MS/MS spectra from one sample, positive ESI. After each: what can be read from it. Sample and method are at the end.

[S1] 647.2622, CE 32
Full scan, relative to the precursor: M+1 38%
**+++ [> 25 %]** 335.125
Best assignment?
Ion formula probably C38H40NaO8+. Retention time: 860 s.
Peak assignments: 335.125 C19H20NaO4+

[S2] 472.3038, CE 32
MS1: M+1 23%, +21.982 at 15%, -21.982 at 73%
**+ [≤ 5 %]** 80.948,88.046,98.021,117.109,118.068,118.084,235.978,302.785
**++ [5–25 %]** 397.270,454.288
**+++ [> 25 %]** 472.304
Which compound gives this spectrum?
Ion formula C26H43NNaO5+; adduct and structure open. A better scan would help confirm this. Retention time: 859 s.

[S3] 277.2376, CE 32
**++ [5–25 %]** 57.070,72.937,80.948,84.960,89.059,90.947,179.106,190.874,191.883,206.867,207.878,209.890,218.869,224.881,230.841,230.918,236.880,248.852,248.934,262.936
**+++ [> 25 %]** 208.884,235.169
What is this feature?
By mass alone: 89.059 C4H9O2+, 57.070 C4H9+. The spectrum may be mixed. Retention time: 860 s.

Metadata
Source: Homo sapiens
Instrument: Thermo Q Exactive HF-X Orbitrap
Study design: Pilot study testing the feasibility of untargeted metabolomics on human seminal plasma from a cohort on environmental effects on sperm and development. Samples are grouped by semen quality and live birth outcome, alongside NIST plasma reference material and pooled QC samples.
Run details: birth outcome: Not-live birth; clinical group: normal semen quality; material: seminal plasma; seminal quality: NSQ
Project: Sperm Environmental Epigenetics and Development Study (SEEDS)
